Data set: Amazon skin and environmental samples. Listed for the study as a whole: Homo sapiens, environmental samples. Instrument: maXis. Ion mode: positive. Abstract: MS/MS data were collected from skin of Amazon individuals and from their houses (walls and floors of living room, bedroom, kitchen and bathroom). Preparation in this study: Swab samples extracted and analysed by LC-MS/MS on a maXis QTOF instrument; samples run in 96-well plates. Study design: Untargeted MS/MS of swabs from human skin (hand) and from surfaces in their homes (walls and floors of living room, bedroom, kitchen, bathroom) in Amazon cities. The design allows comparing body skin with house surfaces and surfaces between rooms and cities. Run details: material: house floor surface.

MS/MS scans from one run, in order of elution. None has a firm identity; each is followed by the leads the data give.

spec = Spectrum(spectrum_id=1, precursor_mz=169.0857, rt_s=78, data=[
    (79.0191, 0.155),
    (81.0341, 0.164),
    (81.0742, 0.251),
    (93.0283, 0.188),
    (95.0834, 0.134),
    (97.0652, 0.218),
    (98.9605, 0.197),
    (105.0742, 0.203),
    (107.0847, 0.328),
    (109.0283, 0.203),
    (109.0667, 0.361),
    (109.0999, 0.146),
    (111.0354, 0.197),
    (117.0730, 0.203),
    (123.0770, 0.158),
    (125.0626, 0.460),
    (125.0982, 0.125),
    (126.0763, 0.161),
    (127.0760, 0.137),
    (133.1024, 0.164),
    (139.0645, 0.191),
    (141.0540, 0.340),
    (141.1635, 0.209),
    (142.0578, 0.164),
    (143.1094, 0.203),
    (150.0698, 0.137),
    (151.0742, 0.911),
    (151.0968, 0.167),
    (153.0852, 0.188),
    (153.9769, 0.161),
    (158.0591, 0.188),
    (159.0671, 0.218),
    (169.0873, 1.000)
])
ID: The ion is C9H13O3+.

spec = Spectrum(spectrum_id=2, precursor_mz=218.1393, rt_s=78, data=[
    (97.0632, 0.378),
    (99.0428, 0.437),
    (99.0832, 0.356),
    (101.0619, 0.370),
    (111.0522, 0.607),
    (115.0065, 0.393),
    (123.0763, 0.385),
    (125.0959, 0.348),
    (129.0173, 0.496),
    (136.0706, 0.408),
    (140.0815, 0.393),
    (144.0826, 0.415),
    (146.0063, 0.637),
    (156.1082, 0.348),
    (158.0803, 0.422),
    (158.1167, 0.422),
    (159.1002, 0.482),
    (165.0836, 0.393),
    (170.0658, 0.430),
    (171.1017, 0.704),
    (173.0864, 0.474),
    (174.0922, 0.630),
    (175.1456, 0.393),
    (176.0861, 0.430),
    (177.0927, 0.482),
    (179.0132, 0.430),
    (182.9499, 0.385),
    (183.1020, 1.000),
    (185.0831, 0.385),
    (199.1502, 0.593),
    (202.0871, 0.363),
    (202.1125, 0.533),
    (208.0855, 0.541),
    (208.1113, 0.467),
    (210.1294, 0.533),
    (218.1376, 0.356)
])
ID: The ion is C10H20NO4+. Some main peaks are unassigned, so the spectrum may be mixed.

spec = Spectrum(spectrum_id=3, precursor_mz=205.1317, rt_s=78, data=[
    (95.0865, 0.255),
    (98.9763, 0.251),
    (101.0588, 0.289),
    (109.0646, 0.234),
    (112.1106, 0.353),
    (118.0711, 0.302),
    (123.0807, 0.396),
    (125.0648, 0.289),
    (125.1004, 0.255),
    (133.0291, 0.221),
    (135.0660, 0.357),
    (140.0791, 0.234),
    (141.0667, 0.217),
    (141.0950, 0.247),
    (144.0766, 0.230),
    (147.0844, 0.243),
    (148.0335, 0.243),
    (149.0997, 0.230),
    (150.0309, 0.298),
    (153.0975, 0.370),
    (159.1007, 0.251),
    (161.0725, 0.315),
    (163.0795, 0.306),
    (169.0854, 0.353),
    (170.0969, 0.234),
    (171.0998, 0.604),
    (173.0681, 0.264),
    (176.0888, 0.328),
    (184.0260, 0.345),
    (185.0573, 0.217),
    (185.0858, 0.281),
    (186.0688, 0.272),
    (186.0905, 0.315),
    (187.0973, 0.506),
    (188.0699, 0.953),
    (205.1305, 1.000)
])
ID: By mass alone: 95.0865 C7H11+.

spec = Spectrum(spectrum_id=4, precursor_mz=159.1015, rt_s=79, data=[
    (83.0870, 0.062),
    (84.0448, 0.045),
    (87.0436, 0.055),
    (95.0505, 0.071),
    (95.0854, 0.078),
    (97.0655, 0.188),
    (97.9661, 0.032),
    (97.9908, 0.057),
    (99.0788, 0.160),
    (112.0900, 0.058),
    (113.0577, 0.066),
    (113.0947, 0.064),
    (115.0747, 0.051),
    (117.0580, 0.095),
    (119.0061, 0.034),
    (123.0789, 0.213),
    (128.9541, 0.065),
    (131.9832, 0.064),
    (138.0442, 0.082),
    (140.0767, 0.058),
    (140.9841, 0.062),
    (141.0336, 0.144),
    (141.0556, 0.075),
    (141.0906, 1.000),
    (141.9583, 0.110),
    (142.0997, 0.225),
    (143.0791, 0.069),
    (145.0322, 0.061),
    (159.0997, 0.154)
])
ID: Ion C8H15O3+, likely [M+H]+ of C8H14O3; structure open. (p = 0.71).
Assigned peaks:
- 159.0997 C8H15O3+ (precursor)
- 141.0906 C8H13O2+ (H2O lost)
- 115.0747 C6H11O2+ (C2H4O lost)
- 97.0655 C6H9O+ (C2H6O2 lost)
- 95.0854 C7H11+ (CH2O2 + H2O lost)
- 87.0436 C4H7O2+ (C4H8O lost)

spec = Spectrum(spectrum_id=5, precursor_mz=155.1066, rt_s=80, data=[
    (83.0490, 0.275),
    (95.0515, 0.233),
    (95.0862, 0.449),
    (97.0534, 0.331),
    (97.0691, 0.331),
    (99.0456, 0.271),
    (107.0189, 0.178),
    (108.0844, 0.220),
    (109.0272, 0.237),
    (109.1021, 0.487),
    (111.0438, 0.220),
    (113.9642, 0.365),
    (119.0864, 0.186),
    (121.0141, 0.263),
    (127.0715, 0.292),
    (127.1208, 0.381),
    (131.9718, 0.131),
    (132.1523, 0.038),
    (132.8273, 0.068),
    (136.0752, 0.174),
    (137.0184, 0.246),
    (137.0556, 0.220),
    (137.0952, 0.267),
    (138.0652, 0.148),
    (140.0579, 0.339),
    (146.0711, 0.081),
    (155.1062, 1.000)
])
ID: The ion is C9H15O2+.

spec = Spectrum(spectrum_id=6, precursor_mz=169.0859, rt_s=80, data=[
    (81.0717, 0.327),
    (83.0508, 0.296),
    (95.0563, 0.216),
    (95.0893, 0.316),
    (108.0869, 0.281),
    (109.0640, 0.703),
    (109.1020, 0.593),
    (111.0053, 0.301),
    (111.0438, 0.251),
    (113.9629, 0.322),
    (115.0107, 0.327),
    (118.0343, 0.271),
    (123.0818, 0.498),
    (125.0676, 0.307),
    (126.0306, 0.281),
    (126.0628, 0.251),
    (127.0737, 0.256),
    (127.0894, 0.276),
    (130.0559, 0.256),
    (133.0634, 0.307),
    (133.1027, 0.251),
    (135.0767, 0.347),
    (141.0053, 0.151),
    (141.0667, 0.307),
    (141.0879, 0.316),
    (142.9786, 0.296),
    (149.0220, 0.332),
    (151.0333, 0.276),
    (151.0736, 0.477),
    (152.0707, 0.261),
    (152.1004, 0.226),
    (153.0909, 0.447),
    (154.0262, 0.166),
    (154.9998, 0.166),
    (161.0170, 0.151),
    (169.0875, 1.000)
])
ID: Neutral losses: 2 H2O to 133.0634, C2H4O2 to 109.0640. By mass alone: 109.1020 C8H13+.

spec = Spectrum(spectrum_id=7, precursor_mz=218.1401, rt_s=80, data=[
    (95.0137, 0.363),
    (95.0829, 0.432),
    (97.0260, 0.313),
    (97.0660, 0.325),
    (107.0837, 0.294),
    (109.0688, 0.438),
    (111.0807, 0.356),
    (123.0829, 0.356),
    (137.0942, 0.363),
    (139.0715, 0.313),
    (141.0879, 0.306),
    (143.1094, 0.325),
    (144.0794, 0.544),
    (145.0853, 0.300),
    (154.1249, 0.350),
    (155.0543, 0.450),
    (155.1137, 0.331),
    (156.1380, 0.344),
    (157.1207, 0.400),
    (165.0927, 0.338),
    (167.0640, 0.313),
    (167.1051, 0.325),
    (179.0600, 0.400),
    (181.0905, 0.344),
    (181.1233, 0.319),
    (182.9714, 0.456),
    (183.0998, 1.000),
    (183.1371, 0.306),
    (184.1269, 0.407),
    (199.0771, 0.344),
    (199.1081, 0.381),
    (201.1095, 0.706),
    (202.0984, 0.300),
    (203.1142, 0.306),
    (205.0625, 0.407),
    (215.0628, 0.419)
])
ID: Ion formula probably C10H20NO4+. Some main peaks are unassigned, so the spectrum may be mixed.

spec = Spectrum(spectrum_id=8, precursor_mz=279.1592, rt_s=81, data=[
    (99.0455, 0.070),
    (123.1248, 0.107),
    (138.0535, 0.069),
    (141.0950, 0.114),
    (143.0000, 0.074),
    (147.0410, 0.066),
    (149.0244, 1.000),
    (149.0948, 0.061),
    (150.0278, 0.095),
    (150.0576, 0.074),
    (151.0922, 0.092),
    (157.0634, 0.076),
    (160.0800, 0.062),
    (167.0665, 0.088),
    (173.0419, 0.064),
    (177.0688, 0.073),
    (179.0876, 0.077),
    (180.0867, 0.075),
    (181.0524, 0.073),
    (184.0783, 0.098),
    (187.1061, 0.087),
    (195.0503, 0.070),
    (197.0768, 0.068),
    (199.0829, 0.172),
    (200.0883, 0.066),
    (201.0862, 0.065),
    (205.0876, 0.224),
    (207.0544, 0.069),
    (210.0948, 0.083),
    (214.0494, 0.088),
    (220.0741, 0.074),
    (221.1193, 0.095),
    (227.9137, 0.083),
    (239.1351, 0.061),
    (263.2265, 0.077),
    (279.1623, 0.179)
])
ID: Tentatively Dibutyl phthalate, CCCCOC(=O)c1ccccc1C(=O)OCCCC or a related isomer (C16H22O4, [M+H]+). Class: Benzene and substituted derivatives. (p = 0.52).
Possible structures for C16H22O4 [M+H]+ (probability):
- Dibutyl phthalate, CCCCOC(=O)c1ccccc1C(=O)OCCCC, p=24%
- Butyl isobutyl phthalate, CCCCOC(=O)c1ccccc1C(=O)OCC(C)C, p=13%
- other, p=63%
Assigned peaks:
- 279.1623 C16H23O4+ (precursor)
- 177.0688 C14H9+
- 149.0244 C8H5O3+

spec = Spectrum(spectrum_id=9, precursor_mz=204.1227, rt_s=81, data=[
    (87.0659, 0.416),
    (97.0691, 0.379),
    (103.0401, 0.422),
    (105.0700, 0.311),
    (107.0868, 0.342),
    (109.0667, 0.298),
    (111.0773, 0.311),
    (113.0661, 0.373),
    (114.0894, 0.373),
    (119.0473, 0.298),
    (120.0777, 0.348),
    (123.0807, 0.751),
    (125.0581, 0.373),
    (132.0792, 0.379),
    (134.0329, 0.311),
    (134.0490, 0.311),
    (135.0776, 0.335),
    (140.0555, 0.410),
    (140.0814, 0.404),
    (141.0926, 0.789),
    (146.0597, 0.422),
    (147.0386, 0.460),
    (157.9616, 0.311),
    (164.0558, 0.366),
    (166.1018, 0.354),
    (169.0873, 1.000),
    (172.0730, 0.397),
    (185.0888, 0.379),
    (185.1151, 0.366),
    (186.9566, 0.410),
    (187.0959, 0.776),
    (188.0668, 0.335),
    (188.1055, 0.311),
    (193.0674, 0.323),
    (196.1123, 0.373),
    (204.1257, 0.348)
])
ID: Ion formula probably C9H18NO4+. Some main peaks are unassigned, so the spectrum may be mixed.

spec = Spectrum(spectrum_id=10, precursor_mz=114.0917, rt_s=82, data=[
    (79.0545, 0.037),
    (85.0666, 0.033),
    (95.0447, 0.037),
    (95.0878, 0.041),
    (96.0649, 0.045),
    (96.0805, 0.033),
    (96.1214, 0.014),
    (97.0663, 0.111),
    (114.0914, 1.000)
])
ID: Ion C6H12NO+, likely [M+H]+ of C6H11NO; structure open.

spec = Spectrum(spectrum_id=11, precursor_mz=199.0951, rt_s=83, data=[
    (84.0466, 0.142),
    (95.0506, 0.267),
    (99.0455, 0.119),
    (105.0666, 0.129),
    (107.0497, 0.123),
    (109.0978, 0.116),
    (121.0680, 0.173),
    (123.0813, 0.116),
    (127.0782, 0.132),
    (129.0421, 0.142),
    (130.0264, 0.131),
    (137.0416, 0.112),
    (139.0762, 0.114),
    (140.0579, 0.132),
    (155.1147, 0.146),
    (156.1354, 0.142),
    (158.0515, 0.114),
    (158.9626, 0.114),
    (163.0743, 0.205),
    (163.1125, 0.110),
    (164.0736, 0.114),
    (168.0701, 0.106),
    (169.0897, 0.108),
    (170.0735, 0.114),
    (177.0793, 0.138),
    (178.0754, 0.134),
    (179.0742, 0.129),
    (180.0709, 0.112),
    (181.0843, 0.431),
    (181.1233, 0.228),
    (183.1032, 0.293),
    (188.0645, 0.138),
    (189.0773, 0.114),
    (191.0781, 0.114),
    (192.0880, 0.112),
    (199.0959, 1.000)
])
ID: Neutral losses: H2O to 181.0843, 2 H2O to 163.0743. By mass alone: 107.0497 C7H7O+.

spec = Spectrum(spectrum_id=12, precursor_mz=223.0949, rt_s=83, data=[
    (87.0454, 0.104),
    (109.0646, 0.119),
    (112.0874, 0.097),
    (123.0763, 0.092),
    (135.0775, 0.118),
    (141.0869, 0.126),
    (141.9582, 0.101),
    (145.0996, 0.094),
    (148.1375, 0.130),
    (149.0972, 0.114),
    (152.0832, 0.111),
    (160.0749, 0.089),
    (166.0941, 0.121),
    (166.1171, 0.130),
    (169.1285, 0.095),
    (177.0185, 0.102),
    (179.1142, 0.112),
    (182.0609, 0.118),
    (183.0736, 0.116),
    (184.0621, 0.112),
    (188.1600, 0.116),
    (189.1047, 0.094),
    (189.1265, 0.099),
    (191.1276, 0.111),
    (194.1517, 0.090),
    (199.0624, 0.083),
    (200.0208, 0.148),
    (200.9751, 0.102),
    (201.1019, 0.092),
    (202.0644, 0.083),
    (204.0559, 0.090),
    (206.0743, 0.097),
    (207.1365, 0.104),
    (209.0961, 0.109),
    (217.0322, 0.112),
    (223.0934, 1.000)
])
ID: Ion formula probably C10H16NaO4+. This scan alone may not settle the call. Some main peaks are unassigned, so the spectrum may be mixed.

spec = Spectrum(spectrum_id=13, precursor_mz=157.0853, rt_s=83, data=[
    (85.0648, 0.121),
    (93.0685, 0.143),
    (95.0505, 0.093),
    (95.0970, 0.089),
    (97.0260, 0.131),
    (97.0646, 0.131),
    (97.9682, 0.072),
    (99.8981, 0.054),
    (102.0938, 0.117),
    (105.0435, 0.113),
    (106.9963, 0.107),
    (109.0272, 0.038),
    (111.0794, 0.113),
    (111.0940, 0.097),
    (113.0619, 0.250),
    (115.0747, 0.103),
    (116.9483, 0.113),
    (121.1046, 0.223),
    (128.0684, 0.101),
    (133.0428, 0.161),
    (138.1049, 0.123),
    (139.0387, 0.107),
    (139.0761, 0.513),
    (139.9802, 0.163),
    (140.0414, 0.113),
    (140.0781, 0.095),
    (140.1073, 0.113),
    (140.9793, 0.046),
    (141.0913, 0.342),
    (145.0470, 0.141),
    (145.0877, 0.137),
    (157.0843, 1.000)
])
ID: Neutral losses: C2H2O to 115.0747, CH2O2 to 111.0794, C2H4O2 to 97.0646, CH2O2 + H2O to 93.0685. By mass alone: 141.0913 C8H13O2+.

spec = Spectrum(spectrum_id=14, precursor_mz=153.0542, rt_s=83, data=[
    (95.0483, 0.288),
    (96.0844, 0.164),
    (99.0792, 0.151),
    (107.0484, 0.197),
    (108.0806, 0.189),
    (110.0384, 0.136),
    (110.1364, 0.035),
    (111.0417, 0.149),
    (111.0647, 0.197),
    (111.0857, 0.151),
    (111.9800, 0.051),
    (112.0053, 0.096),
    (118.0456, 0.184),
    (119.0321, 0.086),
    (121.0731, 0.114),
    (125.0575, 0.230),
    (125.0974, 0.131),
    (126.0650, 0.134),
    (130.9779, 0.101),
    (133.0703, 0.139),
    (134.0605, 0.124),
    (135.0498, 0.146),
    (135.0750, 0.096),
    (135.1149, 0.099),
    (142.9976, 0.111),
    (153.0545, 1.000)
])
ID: Ion formula probably C8H9O3+. This scan alone may not settle the call.

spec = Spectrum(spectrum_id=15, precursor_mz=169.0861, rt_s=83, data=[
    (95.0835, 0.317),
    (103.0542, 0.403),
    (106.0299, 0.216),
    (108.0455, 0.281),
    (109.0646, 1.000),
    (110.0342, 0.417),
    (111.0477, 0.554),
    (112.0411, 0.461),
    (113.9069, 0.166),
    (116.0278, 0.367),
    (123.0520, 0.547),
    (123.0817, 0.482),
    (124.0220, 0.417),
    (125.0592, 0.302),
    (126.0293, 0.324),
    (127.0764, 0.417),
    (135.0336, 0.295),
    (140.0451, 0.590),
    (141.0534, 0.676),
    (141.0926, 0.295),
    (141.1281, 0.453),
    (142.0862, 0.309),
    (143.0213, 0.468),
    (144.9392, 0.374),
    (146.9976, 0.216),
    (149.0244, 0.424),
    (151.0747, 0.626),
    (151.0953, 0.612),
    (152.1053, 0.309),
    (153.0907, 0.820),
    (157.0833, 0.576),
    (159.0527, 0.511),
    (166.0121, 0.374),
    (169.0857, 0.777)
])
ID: Ion C9H13O3+, likely [M+H]+ of C9H12O3; structure open.

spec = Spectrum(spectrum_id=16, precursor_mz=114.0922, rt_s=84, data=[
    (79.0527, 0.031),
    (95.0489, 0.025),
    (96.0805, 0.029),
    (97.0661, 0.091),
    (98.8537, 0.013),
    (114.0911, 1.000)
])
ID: The ion is C6H12NO+. This scan alone may not settle the call.
